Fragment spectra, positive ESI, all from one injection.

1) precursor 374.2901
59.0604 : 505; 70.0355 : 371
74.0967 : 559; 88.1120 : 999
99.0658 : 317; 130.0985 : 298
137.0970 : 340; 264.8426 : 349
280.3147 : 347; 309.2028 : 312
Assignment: Best ion formula, uncertain: C20H40NO5+. The spectrum may be mixed. It comes off at 1664 s. CE 30.

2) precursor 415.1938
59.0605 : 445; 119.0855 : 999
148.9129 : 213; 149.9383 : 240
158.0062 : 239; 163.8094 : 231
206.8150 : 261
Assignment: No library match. Formula: undetermined. Fragments with one fitting formula: 119.0855 C9H11+, 59.0605 C2H7N2+. The spectrum may be mixed. It comes off at 1586 s. CE 30.

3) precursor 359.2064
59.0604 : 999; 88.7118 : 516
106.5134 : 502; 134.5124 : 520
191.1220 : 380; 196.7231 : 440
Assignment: Best ion formula, uncertain: C18H31O7+. This ion alone may not settle the call. Some main peaks are unassigned, so the spectrum may be mixed. The spectrum may be mixed. It comes off at 1702 s. CE 30.

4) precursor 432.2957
57.9777 : 122; 59.0606 : 147
73.0889 : 137; 74.0963 : 167 "C4H12N+"
88.1120 : 999 "C5H14N+"; 97.0645 : 166 "C6H9O+"
178.9945 : 133; 238.2570 : 158
Assignment: Best ion formula, uncertain: C22H42NO7+. A better scan would help confirm this. Confidence 0.71. The spectrum may be mixed. It comes off at 1643 s. CE 30.

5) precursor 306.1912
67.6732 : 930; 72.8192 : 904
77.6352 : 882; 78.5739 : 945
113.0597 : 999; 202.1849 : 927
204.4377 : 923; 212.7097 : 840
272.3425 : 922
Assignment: Composition C14H28NO6+; not identified further. A better scan would help confirm this. Some main peaks are unassigned, so the spectrum may be mixed. It comes off at 1664 s. CE 30.

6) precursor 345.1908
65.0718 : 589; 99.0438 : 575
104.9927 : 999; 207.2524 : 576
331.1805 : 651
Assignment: Best ion formula, uncertain: C17H29O7+. This ion alone may not settle the call. Some main peaks are unassigned, so the spectrum may be mixed. The spectrum may be mixed. It comes off at 1619 s. CE 30.

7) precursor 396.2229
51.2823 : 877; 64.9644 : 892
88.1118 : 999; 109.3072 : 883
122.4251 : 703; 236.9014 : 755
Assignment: Best ion formula, uncertain: C17H34NO9+. This ion alone may not settle the call. Some main peaks are unassigned, so the spectrum may be mixed. It comes off at 1635 s. CE 30.

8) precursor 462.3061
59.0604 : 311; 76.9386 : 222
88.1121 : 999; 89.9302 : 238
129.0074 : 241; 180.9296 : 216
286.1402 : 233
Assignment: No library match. Formula: undetermined. Fragments with one fitting formula: 88.1121 C5H14N+, 59.0604 C2H7N2+. It comes off at 1587 s. CE 30.

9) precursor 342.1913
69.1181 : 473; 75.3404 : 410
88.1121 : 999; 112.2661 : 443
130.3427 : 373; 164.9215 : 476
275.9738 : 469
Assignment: Best ion formula, uncertain: C17H28NO6+. This ion alone may not settle the call. Some main peaks are unassigned, so the spectrum may be mixed. The spectrum may be mixed. It comes off at 1598 s. CE 30.

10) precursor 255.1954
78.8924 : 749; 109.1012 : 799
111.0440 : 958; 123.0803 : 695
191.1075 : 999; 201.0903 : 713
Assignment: Best ion formula, uncertain: C15H27O3+. Some main peaks are unassigned, so the spectrum may be mixed. The spectrum may be mixed. It comes off at 1685 s. CE 30.

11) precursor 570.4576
64.9774 : 460; 72.6766 : 225
89.0598 : 853 "C4H9O2+"; 99.6513 : 224
126.4108 : 247; 133.0860 : 999 "C6H13O3+"
Assignment: C29H64NO9+; most likely C29H60O9 as [M+NH4]+. No structure assigned. Class: Organooxygen compounds. A better scan would help confirm this. Confidence 0.86. It comes off at 1582 s. CE 30.
Ranked candidates for C29H60O9 [M+NH4]+: CCCCCCCCCCCCCOCCOCCOCCOCCOCCOCCOCCOCCO (0.29) | CC(C)CCCCCCCCCCOCCOCCOCCOCCOCCOCCOCCOCCO (0.04) | CCCCCCCCCCCCOCC(C)OCCOCCOCCOCCOCCOCCOCCO (0.03) | not listed (0.64)

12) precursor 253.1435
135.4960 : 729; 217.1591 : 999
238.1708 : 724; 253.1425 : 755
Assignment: Best ion formula, uncertain: C14H21O4+. This ion alone may not settle the call. Some main peaks are unassigned, so the spectrum may be mixed. The spectrum may be mixed. It comes off at 1712 s. CE 30.

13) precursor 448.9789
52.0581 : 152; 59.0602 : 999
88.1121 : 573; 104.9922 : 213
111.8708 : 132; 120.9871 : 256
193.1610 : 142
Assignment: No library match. Formula: undetermined. Fragments with one fitting formula: 88.1121 C5H14N+, 59.0602 C2H7N2+. The spectrum may be mixed. It comes off at 1584 s. CE 30.

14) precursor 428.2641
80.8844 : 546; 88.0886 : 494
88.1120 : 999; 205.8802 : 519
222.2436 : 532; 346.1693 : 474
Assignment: Best ion formula, uncertain: C22H38NO7+. Some main peaks are unassigned, so the spectrum may be mixed. The spectrum may be mixed. It comes off at 1717 s. CE 30.

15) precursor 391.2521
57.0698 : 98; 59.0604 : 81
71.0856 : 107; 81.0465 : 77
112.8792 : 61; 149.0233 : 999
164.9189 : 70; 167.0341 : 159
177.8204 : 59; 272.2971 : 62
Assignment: Best ion formula, uncertain: C19H36NO7+. The selected precursor is its M+1 isotope peak. Confidence 0.76. The spectrum may be mixed. It comes off at 1594 s. CE 30.

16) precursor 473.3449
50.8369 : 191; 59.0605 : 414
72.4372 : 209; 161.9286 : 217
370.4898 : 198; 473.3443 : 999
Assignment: Best ion formula, uncertain: C24H50NaO7+. This ion alone may not settle the call. Some main peaks are unassigned, so the spectrum may be mixed. The spectrum may be mixed. It comes off at 1580 s. CE 30.

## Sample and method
Organism or sample type: Caenorhabditis elegans
Acquired on: Thermo Orbitrap ID-X Tribrid
Study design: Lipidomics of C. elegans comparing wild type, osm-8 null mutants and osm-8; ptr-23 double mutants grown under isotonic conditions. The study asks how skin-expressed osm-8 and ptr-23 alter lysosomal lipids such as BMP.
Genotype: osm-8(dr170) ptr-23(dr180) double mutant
Material: whole worms (day 1 adults)
Medium: NGM plates with OP50, 51 mM NaCl
Method: positive mode lipidomics, C18
Time: day 1 adult
Dataset: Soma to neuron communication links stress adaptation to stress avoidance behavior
